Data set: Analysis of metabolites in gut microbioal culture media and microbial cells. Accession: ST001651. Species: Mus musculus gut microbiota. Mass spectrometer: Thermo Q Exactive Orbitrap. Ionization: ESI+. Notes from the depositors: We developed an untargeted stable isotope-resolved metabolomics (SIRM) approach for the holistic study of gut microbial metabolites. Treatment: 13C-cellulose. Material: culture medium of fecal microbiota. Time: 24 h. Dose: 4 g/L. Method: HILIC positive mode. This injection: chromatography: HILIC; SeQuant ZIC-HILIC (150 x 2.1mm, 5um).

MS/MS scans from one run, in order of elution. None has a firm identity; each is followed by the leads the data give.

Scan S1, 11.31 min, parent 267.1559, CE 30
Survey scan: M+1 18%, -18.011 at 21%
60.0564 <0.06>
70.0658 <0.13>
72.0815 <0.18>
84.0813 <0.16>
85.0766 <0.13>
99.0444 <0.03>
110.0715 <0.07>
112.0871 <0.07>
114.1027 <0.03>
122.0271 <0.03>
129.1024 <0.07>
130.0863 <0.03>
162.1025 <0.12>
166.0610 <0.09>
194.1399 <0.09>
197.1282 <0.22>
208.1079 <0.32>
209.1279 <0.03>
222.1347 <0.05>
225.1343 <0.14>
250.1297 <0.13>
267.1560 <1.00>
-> Losses from the precursor: NH3 to 250.1297, CH3NO to 222.1347. Small ions: 162.1025 C9H12N3+, 85.0766 C4H9N2+, 84.0813 C5H10N+, 72.0815 C4H10N+, 70.0658 C4H8N+. Tentative formulas, best first: C11H19N6O2+ (100% of fragment height). The first would be C11H18N6O2 as [M+H]+. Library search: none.

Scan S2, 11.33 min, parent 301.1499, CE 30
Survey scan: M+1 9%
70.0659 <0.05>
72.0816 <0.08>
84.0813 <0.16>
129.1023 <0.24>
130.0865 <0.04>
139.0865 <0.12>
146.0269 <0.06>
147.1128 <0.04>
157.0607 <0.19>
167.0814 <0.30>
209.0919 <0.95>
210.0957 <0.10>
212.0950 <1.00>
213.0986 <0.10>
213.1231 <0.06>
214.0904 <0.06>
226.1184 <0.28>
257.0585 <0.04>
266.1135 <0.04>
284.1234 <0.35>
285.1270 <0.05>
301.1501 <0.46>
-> Losses from the precursor: NH3 to 284.1234, C2H5NO2 to 226.1184. Main product ions: 284.1234 C12H18N3O5+, 209.0919 C10H13N2O3+, 167.0814 C8H11N2O2+. Tentative composition C12H21N4O5+. (p = 0.82)

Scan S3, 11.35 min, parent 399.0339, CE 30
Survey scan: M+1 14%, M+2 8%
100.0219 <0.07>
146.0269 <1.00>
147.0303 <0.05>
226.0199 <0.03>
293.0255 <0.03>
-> No formula scored well. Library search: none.

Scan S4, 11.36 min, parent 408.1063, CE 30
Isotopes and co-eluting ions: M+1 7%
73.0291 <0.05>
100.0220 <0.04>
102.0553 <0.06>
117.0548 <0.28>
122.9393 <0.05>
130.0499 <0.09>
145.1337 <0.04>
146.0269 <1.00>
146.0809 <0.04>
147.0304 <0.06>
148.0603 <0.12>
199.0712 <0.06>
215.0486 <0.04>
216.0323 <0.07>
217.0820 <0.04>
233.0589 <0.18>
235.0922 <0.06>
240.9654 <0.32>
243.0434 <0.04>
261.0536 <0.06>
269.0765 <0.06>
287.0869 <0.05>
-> Small ions: 130.0499 C5H8NO3+, 117.0548 C5H9O3+, 102.0553 C4H8NO2+. Tentative formulas, best first: C14H22N3O9S+ (93% of fragment height). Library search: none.

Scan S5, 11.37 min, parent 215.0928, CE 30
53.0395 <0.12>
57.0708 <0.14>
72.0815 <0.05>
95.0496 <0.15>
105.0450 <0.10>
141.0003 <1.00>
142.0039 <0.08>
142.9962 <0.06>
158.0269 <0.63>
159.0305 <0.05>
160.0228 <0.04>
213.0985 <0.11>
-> Losses from the precursor: C6H10O5 to 53.0395. Small ions: 105.0450 C6H5N2+, 95.0496 C6H7O+, 72.0815 C4H10N+, 57.0708 C4H9+, 53.0395 C4H5+. No formula scored well. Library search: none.

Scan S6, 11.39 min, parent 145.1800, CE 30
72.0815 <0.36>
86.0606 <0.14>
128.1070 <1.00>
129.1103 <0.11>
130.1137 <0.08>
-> No formula scored well. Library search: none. The spectrum may be mixed.

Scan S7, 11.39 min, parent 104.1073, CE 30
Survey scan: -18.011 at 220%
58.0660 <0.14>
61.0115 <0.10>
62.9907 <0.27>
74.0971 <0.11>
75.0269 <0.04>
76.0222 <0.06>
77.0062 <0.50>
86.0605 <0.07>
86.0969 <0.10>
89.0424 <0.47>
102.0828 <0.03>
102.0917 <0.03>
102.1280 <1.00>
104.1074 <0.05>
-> Losses from the precursor: CH2O to 74.0971, C2H6O to 58.0660. Tentative composition C5H14NO+. Another ion of the same compound would help confirm this. Much of the strong signal is not assigned to this ion.

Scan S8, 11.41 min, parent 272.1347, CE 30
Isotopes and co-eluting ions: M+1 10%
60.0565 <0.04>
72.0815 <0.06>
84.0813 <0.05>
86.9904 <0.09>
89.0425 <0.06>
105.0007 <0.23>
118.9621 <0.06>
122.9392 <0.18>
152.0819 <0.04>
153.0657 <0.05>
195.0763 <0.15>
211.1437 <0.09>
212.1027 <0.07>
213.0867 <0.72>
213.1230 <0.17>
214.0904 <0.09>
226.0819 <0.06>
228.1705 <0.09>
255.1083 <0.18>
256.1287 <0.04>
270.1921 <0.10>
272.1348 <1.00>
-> Losses from the precursor: NH3 to 255.1083. C10H18N5O4+; most likely C10H17N5O4 as [M+H]+. No structure assigned. This scan alone may not settle the call. (p = 0.72)

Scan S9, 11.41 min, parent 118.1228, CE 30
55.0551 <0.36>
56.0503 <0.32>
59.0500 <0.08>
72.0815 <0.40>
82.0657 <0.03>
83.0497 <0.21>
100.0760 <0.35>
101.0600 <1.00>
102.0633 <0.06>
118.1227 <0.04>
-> Losses from the precursor: C2H6O to 72.0815. Fragments: 72.0815 C4H10N+, 55.0551 C4H7+. C6H16NO+; most likely C6H15NO as [M+H]+. No structure assigned. Much of the strong signal is not assigned to this ion. The spectrum may be mixed.

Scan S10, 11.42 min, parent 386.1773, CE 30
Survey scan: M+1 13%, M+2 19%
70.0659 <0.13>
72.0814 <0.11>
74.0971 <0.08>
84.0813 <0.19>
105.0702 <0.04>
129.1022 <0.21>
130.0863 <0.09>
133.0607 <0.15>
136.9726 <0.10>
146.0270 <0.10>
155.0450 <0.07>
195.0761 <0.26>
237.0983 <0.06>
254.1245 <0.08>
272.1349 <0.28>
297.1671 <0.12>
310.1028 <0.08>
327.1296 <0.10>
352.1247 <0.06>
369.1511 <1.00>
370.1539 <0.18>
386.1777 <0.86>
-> Losses from the precursor: NH3 to 369.1511. Tentative formulas, best first: C13H28N3O10+ (87% of fragment height); C14H24N7O6+ (83% of fragment height). If C13H28N3O10+: main product ions: 369.1511 C13H25N2O10+, 272.1349 C9H22NO8+, 195.0761 C9H11N2O3+, 133.0607 C4H9N2O3+, 129.1022 C6H13N2O+, 84.0813 C5H10N+. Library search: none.

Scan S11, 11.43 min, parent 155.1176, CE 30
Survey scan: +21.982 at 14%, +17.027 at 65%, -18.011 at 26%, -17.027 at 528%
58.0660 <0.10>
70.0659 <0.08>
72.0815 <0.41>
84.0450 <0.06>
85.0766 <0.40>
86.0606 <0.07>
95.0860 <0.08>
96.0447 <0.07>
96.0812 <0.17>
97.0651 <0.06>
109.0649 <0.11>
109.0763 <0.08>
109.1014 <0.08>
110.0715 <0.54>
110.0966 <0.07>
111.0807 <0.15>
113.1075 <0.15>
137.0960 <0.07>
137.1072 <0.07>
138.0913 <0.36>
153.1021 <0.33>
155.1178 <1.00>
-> Losses from the precursor: NH3 to 138.0913, C2H2O to 113.1075, C2H6O to 109.0763, C3H9N to 96.0447. C8H15N2O+; most likely C8H14N2O as [M+H]+. No structure assigned. (p = 0.84).
Structure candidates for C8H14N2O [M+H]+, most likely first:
- C#CCC(=O)NCCCCN (in silico) (15%)
- none of these (85%)

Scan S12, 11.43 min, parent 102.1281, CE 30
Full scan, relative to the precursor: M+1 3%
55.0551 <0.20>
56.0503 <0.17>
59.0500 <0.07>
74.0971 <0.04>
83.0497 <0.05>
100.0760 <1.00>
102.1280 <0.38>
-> Tentative composition C6H16N+. This spectrum alone may not be enough to confirm it. Much of the strong signal is not assigned to this ion.

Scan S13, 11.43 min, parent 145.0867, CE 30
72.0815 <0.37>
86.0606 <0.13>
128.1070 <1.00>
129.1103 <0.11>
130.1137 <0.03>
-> Small ions: 86.0606 C4H8NO+, 72.0815 C4H10N+. No formula scored well. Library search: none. The spectrum may be mixed.

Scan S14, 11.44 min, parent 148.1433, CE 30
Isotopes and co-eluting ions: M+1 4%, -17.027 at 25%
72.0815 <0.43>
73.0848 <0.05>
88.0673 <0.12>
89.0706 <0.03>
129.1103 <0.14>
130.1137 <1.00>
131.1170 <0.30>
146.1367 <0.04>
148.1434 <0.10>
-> Tentative composition C6H18N3O+. Another ion of the same compound would help confirm this. Much of the strong signal is not assigned to this ion.

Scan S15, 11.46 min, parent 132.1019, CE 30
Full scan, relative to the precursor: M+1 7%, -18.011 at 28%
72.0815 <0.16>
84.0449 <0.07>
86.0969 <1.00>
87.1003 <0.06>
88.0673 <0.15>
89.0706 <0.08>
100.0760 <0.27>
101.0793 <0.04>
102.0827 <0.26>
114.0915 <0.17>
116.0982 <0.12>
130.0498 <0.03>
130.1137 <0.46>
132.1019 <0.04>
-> Losses from the precursor: H2O to 114.0915, CH4O to 100.0760, CH2O2 to 86.0969, C2H4O2 to 72.0815. Main product ions: 114.0915 C6H12NO+, 100.0760 C5H10NO+, 86.0969 C5H12N+, 84.0449 C4H6NO+, 72.0815 C4H10N+. C6H14NO2+; most likely C6H13NO2 as [M+H]+. No structure assigned. (p = 0.82)

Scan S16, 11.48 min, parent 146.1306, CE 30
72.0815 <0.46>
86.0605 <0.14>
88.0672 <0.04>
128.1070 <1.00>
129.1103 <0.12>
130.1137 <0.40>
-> Small ions: 86.0605 C4H8NO+, 72.0815 C4H10N+. No formula scored well. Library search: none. The spectrum may be mixed.

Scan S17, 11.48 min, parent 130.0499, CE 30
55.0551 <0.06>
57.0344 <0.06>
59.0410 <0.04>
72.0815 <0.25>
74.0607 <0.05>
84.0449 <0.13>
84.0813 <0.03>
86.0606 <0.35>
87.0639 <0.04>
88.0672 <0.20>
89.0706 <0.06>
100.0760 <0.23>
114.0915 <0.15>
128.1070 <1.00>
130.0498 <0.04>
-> Losses from the precursor: CO2 to 86.0606. Tentative composition C5H8NO3+. This spectrum alone may not be enough to confirm it. Much of the strong signal is not assigned to this ion. The spectrum may be mixed.

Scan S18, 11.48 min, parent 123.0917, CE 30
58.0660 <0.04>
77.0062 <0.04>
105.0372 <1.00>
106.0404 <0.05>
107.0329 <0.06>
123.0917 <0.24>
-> The ion is C7H11N2+. Possibly formed in the source. Much of the strong signal is not assigned to this ion. The spectrum may be mixed.

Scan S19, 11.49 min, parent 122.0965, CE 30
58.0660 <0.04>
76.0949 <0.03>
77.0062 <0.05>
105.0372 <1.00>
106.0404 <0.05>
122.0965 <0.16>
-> Tentative composition C8H12N+. Another ion of the same compound would help confirm this. Much of the strong signal is not assigned to this ion. The spectrum may be mixed.

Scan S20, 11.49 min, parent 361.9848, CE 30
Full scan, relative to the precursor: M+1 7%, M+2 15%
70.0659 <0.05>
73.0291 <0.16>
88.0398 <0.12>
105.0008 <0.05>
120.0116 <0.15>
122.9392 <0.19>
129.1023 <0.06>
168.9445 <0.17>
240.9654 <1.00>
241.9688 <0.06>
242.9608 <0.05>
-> Small ions: 88.0398 C3H6NO2+, 73.0291 C3H5O2+. No formula scored well. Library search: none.

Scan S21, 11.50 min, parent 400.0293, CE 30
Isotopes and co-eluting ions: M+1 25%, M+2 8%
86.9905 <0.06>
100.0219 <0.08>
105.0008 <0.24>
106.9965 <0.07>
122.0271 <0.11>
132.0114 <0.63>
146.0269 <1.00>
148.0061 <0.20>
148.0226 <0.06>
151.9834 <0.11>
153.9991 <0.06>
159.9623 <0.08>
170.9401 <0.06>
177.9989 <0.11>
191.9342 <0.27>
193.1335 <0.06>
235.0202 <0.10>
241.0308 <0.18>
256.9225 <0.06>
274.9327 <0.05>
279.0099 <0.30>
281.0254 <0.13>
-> C11H18N3O7S3+; most likely C11H17N3O7S3 as [M+H]+. No structure assigned. This scan alone may not settle the call. (p = 0.78).
Structure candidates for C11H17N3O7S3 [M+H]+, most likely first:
- NC(CSSCC(NC(=O)C1CSC(C(=O)O)N1)C(=O)O)C(=O)O (in silico) (10%)
- none of these (90%)

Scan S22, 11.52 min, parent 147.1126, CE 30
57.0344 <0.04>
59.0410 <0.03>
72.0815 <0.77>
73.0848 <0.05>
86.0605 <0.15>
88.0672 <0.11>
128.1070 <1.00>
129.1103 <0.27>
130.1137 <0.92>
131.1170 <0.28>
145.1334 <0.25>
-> Losses from the precursor: C2H5NO2 to 72.0815. The ion is C6H15N2O2+. Much of the strong signal is not assigned to this ion. The spectrum may be mixed.
